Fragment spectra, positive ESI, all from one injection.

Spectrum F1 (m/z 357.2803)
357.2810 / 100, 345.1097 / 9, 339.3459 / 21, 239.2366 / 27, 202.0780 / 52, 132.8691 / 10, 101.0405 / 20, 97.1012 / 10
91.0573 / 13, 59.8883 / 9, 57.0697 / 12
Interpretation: Formula: undetermined. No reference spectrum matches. Observed at 313 s. Energy setting: 23.

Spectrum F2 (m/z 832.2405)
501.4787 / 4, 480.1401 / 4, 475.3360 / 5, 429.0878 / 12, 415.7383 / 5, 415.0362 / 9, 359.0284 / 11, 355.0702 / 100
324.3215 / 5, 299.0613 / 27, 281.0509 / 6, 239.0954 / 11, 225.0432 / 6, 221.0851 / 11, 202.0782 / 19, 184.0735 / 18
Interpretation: Likely siloxane background ion. (p = 0.95). Observed at 314 s. Energy setting: 23.

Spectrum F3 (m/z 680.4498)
680.4489 / 37 <precursor>, 202.0773 / 6, 184.0733 / 100 <C5H15NO4P+>
Interpretation: Probably PS 28:0, C34H66NO10P, as [M+H]+. (p = 0.72). Observed at 315 s. Energy setting: 23.

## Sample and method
Organism or sample type: Homo sapiens
Mass spectrometer: Thermo Orbitrap Exploris 240
Time: 24 hours post infection
Treatment: HCMV infection (TB40/E-GFP)
Strain: HFF-hTERT fibroblasts
Material: cultured fibroblast cells
This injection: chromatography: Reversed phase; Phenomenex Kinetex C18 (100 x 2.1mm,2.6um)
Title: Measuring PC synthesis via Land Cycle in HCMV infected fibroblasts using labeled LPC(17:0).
